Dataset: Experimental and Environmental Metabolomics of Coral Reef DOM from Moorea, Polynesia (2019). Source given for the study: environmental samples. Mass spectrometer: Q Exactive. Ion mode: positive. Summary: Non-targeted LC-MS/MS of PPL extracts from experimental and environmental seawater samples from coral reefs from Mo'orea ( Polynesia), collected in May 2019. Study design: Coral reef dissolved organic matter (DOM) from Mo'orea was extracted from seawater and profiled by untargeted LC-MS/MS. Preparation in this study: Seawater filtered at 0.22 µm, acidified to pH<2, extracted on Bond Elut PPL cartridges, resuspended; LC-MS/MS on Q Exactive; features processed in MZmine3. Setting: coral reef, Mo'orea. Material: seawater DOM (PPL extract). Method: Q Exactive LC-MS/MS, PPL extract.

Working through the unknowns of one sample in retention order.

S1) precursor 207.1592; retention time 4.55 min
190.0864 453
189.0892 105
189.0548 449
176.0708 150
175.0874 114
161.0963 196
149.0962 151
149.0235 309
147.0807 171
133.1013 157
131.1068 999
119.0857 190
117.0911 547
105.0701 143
C10H23O4+; most likely C10H22O4 as [M+H]+. No structure assigned.

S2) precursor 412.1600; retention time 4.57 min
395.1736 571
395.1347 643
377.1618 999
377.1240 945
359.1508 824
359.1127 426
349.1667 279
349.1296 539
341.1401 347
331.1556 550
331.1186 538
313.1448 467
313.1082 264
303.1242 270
C19H26NO9+; most likely C19H22O9 as [M+NH4]+. No structure assigned.
Peaks:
- 395.1347 = C19H23O9+ (loss of NH3)
- 377.1240 = C19H21O8+ (loss of H2O + NH3)
- 359.1127 = C19H19O7+ (loss of 2 H2O + NH3)
- 349.1296 = C18H21O7+ (loss of CH5NO2)
- 331.1186 = C18H19O6+ (loss of CH7NO3)
- 313.1082 = C18H17O5+ (loss of CH9NO4)
- 303.1242 = C17H19O5+ (loss of C2H7NO4)

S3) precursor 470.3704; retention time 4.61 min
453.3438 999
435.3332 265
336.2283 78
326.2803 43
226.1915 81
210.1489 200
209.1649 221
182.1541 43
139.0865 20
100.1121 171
[M+NH4]+ of C24H44N4O4; best candidate, uncertain: O=C1CCCCC(=O)NCCCCCCNC(=O)CCCCC(=O)NCCCCCCN1. Class: Lactams.
Chance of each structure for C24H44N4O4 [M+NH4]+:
- O=C1CCCCC(=O)NCCCCCCNC(=O)CCCCC(=O)NCCCCCCN1 0.68
- other 0.32
Peaks:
- 453.3438 = C24H45N4O4+ (loss of NH3)
- 435.3332 = C24H43N4O3+ (loss of H2O + NH3)
- 326.2803 = C18H36N3O2+ (loss of C6H12N2O2)
- 226.1915 = C12H24N3O+
- 210.1489 = C12H20NO2+
- 209.1649 = C12H21N2O+
- 182.1541 = C11H20NO+
- 100.1121 = C6H14N+

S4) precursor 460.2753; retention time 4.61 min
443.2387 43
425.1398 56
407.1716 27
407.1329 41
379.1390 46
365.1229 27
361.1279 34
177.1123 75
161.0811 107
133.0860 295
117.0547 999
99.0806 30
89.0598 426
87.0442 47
[M+NH4]+ of C19H38O11, probably COC(=O)COCCOCCOCCOCCOCCOCCOCCOCCO.
Chance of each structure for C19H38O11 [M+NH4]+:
- COC(=O)COCCOCCOCCOCCOCCOCCOCCOCCO 0.71
- O=C(O)CCOCCOCCOCCOCCOCCOCCOCCOCCO 0.05
- other 0.24
Peaks:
- 177.1123 = C8H17O4+ from *CCOCCOCCOCCO
- 161.0811 = C7H13O4+
- 133.0860 = C6H13O3+ from *CCOCCOCCO
- 117.0547 = C5H9O3+
- 89.0598 = C4H9O2+ from *CCOCCO
- 87.0442 = C4H7O2+

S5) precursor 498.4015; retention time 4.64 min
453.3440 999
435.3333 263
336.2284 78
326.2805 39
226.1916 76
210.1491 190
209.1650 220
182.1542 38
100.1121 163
Precursor loses C2H7N to 453.3440. Small ions: 100.1121 C6H14N+.

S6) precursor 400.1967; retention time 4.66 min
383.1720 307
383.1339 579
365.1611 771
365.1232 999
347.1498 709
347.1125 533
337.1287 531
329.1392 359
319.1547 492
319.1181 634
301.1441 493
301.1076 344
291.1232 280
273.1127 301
C19H30NO8+; most likely C19H26O8 as [M+NH4]+. No structure assigned.
Peaks:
- 365.1611 = C19H25O7+ (loss of H2O + NH3)
- 347.1498 = C19H23O6+ (loss of 2 H2O + NH3)
- 337.1287 = C17H21O7+ (loss of C2H9NO)
- 329.1392 = C19H21O5+ (loss of H9NO3)
- 319.1547 = C18H23O5+ (loss of CH7NO3)
- 319.1181 = C17H19O6+ (loss of C2H11NO2)
- 301.1441 = C18H21O4+ (loss of CH9NO4)
- 301.1076 = C17H17O5+ (loss of C2H13NO3)
- 291.1232 = C16H19O5+ (loss of C3H11NO3)
- 273.1127 = C16H17O4+ (loss of C3H13NO4)

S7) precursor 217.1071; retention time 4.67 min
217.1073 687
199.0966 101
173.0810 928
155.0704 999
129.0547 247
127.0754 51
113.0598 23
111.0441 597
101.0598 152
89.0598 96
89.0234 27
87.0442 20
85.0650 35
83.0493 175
Tentatively Lactone G (AA-DEG), O=C1CCCCC(=O)OCCOCCO1 or a related isomer (C10H16O5, [M+H]+).
Chance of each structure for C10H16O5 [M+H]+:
- Lactone G (AA-DEG), O=C1CCCCC(=O)OCCOCCO1 0.45
- other 0.55
Peaks:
- 217.1073 = precursor
- 199.0966 = C10H15O4+ (loss of H2O)
- 173.0810 = C8H13O4+ (loss of C2H4O)
- 155.0704 = C8H11O3+ (loss of C2H6O2)
- 129.0547 = C6H9O3+ (loss of C4H8O2)
- 127.0754 = C7H11O2+ (loss of C3H6O3)
- 111.0441 = C6H7O2+ (loss of C4H10O3)
- 101.0598 = C5H9O2+ (loss of C5H8O3)
- 89.0598 = C4H9O2+ (loss of C6H8O3)
- 83.0493 = C5H7O+ (loss of C5H10O4)

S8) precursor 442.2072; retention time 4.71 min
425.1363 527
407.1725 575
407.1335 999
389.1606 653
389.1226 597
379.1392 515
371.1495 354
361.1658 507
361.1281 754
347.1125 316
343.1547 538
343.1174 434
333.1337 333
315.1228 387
C21H32NO9+; most likely C21H28O9 as [M+NH4]+. No structure assigned.
Peaks:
- 389.1606 = C21H25O7+ (loss of 2 H2O + NH3)
- 379.1392 = C19H23O8+ (loss of C2H9NO)
- 371.1495 = C21H23O6+ (loss of H9NO3)
- 361.1658 = C20H25O6+ (loss of CH7NO3)
- 361.1281 = C19H21O7+ (loss of C2H11NO2)
- 347.1125 = C18H19O7+ (loss of C3H13NO2)
- 343.1547 = C20H23O5+ (loss of CH9NO4)
- 343.1174 = C19H19O6+ (loss of C2H13NO3)
- 333.1337 = C18H21O6+ (loss of C3H11NO3)
- 315.1228 = C18H19O5+ (loss of C3H13NO4)

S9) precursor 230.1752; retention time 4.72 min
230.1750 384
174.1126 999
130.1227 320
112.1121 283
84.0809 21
[M+H]+ of C12H23NO3, probably Icaridin, CCC(C)OC(=O)N1CCCCC1CCO. Class: Piperidines.
Chance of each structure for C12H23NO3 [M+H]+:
- Icaridin, CCC(C)OC(=O)N1CCCCC1CCO 0.81
- other 0.19
Peaks:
- 230.1750 = precursor
- 174.1126 = C8H16NO3+ from *OC(=O)N1CCCCC1CCO
- 130.1227 = C7H16NO+ from *N1CCCCC1CCO
- 112.1121 = C7H14N+ (loss of C5H10O3)

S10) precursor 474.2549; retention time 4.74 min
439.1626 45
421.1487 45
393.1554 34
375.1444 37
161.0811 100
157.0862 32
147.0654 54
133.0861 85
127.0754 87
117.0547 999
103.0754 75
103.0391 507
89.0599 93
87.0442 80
Tentatively COC(=O)COCCOCCOCCOCCOCCOCCOCCOCC(=O)O or a related isomer (C19H36O12, [M+NH4]+).
Chance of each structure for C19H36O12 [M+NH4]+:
- COC(=O)COCCOCCOCCOCCOCCOCCOCCOCC(=O)O 0.21
- other 0.79
Peaks:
- 161.0811 = C7H13O4+
- 147.0654 = C6H11O4+
- 133.0861 = C6H13O3+
- 127.0754 = C7H11O2+
- 117.0547 = C5H9O3+
- 103.0754 = C5H11O2+
- 103.0391 = C4H7O3+
- 89.0599 = C4H9O2+
- 87.0442 = C4H7O2+

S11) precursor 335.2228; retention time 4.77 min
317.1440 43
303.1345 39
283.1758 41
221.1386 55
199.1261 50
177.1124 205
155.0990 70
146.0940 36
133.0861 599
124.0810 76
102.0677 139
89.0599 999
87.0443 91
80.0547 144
C20H31O4+; most likely C20H30O4 as [M+H]+. No structure assigned.
Chance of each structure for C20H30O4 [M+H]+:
- Prostaglandin J2, CCCCCC(O)C=CC1C(=O)C=CC1CC=CCCCC(=O)O 0.28
- other 0.72
Peaks:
- 87.0443 = C4H7O2+

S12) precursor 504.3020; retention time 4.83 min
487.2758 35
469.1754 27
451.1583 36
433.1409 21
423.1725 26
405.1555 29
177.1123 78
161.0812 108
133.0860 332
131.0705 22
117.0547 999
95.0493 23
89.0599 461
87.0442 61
[M+NH4]+ of C21H42O12, probably COC(=O)COCCOCCOCCOCCOCCOCCOCCOCCOCCO. Class: Carboxylic acids and derivatives.
Chance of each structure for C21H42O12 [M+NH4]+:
- COC(=O)COCCOCCOCCOCCOCCOCCOCCOCCOCCO 0.76
- other 0.24
Peaks:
- 177.1123 = C8H17O4+ from *CCOCCOCCOCCO
- 161.0812 = C7H13O4+
- 133.0860 = C6H13O3+ from *CCOCCOCCO
- 117.0547 = C5H9O3+
- 89.0599 = C4H9O2+ from *CCOCCO
- 87.0442 = C4H7O2+

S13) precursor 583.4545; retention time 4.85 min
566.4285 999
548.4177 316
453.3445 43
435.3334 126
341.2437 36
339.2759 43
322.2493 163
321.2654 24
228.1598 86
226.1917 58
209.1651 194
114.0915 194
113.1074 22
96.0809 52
C30H59N6O5+; most likely C30H55N5O5 as [M+NH4]+. No structure assigned.
Chance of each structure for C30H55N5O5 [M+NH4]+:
- O=C1CCCCCNC(=O)CCCCCNC(=O)CCCCCNC(=O)CCCCCNC(=O)CCCCCN1 0.49
- other 0.51
Peaks:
- 566.4285 = C30H56N5O5+ (loss of NH3)
- 548.4177 = C30H54N5O4+ (loss of H2O + NH3)
- 453.3445 = C24H45N4O4+ (loss of C6H14N2O)
- 435.3334 = C24H43N4O3+ (loss of C6H16N2O2)
- 339.2759 = C18H35N4O2+
- 322.2493 = C18H32N3O2+
- 228.1598 = C12H22NO3+
- 226.1917 = C12H24N3O+
- 209.1651 = C12H21N2O+
- 114.0915 = C6H12NO+
- 96.0809 = C6H10N+

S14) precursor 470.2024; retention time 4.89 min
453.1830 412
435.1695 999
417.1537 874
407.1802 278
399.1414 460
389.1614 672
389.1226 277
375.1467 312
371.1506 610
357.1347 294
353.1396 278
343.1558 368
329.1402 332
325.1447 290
The ion is C22H32NO10+.

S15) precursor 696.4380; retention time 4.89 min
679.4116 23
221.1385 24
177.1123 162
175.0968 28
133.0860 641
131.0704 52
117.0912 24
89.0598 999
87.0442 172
[M+NH4]+ of C30H62O16, probably HO-PEG15-OH, OCCOCCOCCOCCOCCOCCOCCOCCOCCOCCOCCOCCOCCOCCOCCO.
Chance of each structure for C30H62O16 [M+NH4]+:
- HO-PEG15-OH, OCCOCCOCCOCCOCCOCCOCCOCCOCCOCCOCCOCCOCCOCCOCCO 0.89
- other 0.11
Peaks:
- 177.1123 = C8H17O4+ from *CCOCCOCCOCCO
- 133.0860 = C6H13O3+ from *CCOCCOCCO
- 131.0704 = C6H11O3+
- 89.0598 = C4H9O2+ from *CCOCCO
- 87.0442 = C4H7O2+

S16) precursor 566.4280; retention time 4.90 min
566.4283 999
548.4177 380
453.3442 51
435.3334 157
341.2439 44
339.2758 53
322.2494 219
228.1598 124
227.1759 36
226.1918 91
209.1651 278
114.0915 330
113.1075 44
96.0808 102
[M+H]+ of C30H55N5O5; best candidate, uncertain: O=C1CCCCCNC(=O)CCCCCNC(=O)CCCCCNC(=O)CCCCCNC(=O)CCCCCN1.
Chance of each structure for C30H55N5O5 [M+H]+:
- O=C1CCCCCNC(=O)CCCCCNC(=O)CCCCCNC(=O)CCCCCNC(=O)CCCCCN1 0.58
- other 0.42
Peaks:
- 566.4283 = precursor
- 548.4177 = C30H54N5O4+ (loss of H2O)
- 453.3442 = C24H45N4O4+ (loss of C6H11NO)
- 435.3334 = C24H43N4O3+ (loss of C6H13NO2)
- 341.2439 = C18H33N2O4+
- 339.2758 = C18H35N4O2+
- 322.2494 = C18H32N3O2+
- 228.1598 = C12H22NO3+
- 227.1759 = C12H23N2O2+
- 226.1918 = C12H24N3O+
- 209.1651 = C12H21N2O+
- 114.0915 = C6H12NO+
- 113.1075 = C6H13N2+
- 96.0808 = C6H10N+

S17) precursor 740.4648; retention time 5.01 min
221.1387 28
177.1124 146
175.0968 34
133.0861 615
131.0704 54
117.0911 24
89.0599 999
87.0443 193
[M+NH4]+ of C32H66O17, probably HO-PEG16-OH, OCCOCCOCCOCCOCCOCCOCCOCCOCCOCCOCCOCCOCCOCCOCCOCCO. Class: Organooxygen compounds.
Chance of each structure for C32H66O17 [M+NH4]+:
- HO-PEG16-OH, OCCOCCOCCOCCOCCOCCOCCOCCOCCOCCOCCOCCOCCOCCOCCOCCO 0.84
- other 0.16
Peaks:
- 177.1124 = C8H17O4+ from *CCOCCOCCOCCO
- 133.0861 = C6H13O3+ from *CCOCCOCCO
- 131.0704 = C6H11O3+
- 89.0599 = C4H9O2+ from *CCOCCO
- 87.0443 = C4H7O2+

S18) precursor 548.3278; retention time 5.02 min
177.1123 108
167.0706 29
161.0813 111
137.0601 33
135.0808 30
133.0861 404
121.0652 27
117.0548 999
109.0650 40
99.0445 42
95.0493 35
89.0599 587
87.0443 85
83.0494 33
[M+NH4]+ of C23H46O13, probably COC(=O)COCCOCCOCCOCCOCCOCCOCCOCCOCCOCCO. Class: Carboxylic acids and derivatives.
Chance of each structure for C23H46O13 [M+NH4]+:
- COC(=O)COCCOCCOCCOCCOCCOCCOCCOCCOCCOCCO 0.71
- O=C(O)CCOCCOCCOCCOCCOCCOCCOCCOCCOCCOCCO 0.04
- other 0.25
Peaks:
- 177.1123 = C8H17O4+ from *CCOCCOCCOCCO
- 161.0813 = C7H13O4+
- 133.0861 = C6H13O3+ from *CCOCCOCCO
- 117.0548 = C5H9O3+
- 109.0650 = C7H9O+
- 99.0445 = C5H7O2+
- 89.0599 = C4H9O2+ from *CCOCCO
- 87.0443 = C4H7O2+

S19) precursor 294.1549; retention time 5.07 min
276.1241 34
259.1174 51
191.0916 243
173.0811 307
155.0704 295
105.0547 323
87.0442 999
[M+NH4]+ of C12H20O7; best candidate, uncertain: 3R-[3R-(3R-Hydroxybutyryloxy)-butyryloxy)buteric acid, CC(O)CC(=O)OC(C)CC(=O)OC(C)CC(=O)O.
Chance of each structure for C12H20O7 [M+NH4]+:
- 3R-[3R-(3R-Hydroxybutyryloxy)-butyryloxy)buteric acid, CC(O)CC(=O)OC(C)CC(=O)OC(C)CC(=O)O 0.70
- other 0.30
Peaks:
- 259.1174 = C12H19O6+ (loss of H2O + NH3)
- 191.0916 = C8H15O5+ (loss of C4H9NO2)
- 173.0811 = C8H13O4+ (loss of C4H11NO3)
- 155.0704 = C8H11O3+ (loss of C4H13NO4)
- 105.0547 = C4H9O3+ (loss of C8H15NO4)
- 87.0442 = C4H7O2+

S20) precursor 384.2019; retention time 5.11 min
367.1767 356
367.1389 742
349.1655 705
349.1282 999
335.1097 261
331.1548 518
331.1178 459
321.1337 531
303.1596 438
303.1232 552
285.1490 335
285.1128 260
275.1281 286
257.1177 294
C19H30NO7+; most likely C19H26O7 as [M+NH4]+. No structure assigned.
Peaks:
- 367.1767 = C19H27O7+ (loss of NH3)
- 349.1655 = C19H25O6+ (loss of H2O + NH3)
- 331.1548 = C19H23O5+ (loss of 2 H2O + NH3)
- 321.1337 = C17H21O6+ (loss of C2H9NO)
- 303.1596 = C18H23O4+ (loss of CH7NO3)
- 303.1232 = C17H19O5+ (loss of C2H11NO2)
- 285.1490 = C18H21O3+ (loss of CH9NO4)
- 285.1128 = C17H17O4+ (loss of C2H13NO3)
- 275.1281 = C16H19O4+ (loss of C3H11NO3)
- 257.1177 = C16H17O3+ (loss of C3H13NO4)

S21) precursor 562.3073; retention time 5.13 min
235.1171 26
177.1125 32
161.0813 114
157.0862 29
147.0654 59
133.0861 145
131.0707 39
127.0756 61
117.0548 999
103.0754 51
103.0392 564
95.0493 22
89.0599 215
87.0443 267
[M+NH4]+ of C23H44O14; best candidate, uncertain: COC(=O)COCCOCCOCCOCCOCCOCCOCCOCCOCCOCC(=O)O.
Chance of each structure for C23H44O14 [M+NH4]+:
- COC(=O)COCCOCCOCCOCCOCCOCCOCCOCCOCCOCC(=O)O 0.61
- other 0.39
Peaks:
- 161.0813 = C7H13O4+
- 147.0654 = C6H11O4+
- 133.0861 = C6H13O3+
- 127.0756 = C7H11O2+
- 117.0548 = C5H9O3+
- 103.0754 = C5H11O2+
- 103.0392 = C4H7O3+
- 89.0599 = C4H9O2+
- 87.0443 = C4H7O2+

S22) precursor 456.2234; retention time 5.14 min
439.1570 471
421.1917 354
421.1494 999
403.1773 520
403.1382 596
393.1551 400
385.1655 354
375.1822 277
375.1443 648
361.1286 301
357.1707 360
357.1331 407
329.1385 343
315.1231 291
C22H34NO9+; most likely C22H30O9 as [M+NH4]+. No structure assigned.
Peaks:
- 393.1551 = C20H25O8+ (loss of C2H9NO)
- 385.1655 = C22H25O6+ (loss of H9NO3)
- 375.1443 = C20H23O7+ (loss of C2H11NO2)
- 361.1286 = C19H21O7+ (loss of C3H13NO2)
- 357.1707 = C21H25O5+ (loss of CH9NO4)
- 357.1331 = C20H21O6+ (loss of C2H13NO3)
- 329.1385 = C19H21O5+ (loss of C3H13NO4)

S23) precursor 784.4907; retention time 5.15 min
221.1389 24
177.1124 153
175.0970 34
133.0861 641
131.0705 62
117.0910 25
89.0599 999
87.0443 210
[M+NH4]+ of C34H70O18, probably HO-PEG17-OH, OCCOCCOCCOCCOCCOCCOCCOCCOCCOCCOCCOCCOCCOCCOCCOCCOCCO.
Chance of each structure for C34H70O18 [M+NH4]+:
- HO-PEG17-OH, OCCOCCOCCOCCOCCOCCOCCOCCOCCOCCOCCOCCOCCOCCOCCOCCOCCO 0.87
- other 0.13
Peaks:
- 177.1124 = C8H17O4+ from *CCOCCOCCOCCO
- 133.0861 = C6H13O3+ from *CCOCCOCCO
- 131.0705 = C6H11O3+
- 89.0599 = C4H9O2+ from *CCOCCO
- 87.0443 = C4H7O2+

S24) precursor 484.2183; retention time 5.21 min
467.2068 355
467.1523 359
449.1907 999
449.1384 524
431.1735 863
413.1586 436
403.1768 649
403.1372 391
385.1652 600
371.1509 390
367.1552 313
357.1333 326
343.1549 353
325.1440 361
C23H34NO10+; most likely C23H30O10 as [M+NH4]+. No structure assigned.

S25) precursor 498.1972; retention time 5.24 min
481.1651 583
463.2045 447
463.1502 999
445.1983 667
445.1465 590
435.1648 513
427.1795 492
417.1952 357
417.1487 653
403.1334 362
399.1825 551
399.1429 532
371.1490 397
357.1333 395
The ion is C23H32NO11+.

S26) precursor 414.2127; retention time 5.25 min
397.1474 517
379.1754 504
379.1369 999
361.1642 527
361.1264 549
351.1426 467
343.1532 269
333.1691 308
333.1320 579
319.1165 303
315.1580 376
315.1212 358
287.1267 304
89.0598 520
C20H32NO8+; most likely C20H28O8 as [M+NH4]+. No structure assigned.

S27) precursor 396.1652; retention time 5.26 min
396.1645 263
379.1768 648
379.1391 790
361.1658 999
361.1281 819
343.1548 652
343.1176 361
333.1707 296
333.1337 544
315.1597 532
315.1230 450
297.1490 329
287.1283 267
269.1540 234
C19H26NO8+; most likely C19H22O8 as [M+NH4]+. No structure assigned.
Peaks:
- 396.1645 = precursor
- 379.1391 = C19H23O8+ (loss of NH3)
- 361.1281 = C19H21O7+ (loss of H2O + NH3)
- 343.1176 = C19H19O6+ (loss of 2 H2O + NH3)
- 333.1337 = C18H21O6+ (loss of CH5NO2)
- 315.1230 = C18H19O5+ (loss of CH7NO3)
- 287.1283 = C17H19O4+ (loss of C2H7NO4)
- 269.1540 = C18H21O2+ (loss of CH5NO6)

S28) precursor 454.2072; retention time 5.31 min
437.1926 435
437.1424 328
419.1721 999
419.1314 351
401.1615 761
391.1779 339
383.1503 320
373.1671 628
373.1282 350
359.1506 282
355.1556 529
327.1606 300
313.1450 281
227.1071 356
C22H32NO9+; most likely C22H28O9 as [M+NH4]+. No structure assigned.

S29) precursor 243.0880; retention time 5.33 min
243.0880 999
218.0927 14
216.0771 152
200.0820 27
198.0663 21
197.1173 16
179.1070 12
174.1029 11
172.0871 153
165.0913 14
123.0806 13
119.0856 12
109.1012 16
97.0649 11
[M+H]+ of C12H10N4O2, probably lumichrome, Cc1cc2nc3[nH]c(=O)[nH]c(=O)c3nc2cc1C. Class: Pteridines and derivatives.
Chance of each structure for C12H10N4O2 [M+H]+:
- lumichrome, Cc1cc2nc3[nH]c(=O)[nH]c(=O)c3nc2cc1C 0.76
- 8,9-dimethyl-1H-pyrimido[5,4-c]cinnoline-2,4-dione, Cc1cc2nnc3c(=O)[nH]c(=O)[nH]c3c2cc1C 0.05
- other 0.19
Peaks:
- 243.0880 = precursor
- 216.0771 = C11H10N3O2+ (loss of HCN)
- 200.0820 = C11H10N3O+ (loss of HNCO)
- 198.0663 = C11H8N3O+ (loss of CH3NO)
- 172.0871 = C10H10N3+ (loss of C2HNO2)
- 119.0856 = C9H11+ (loss of C3N4O2)
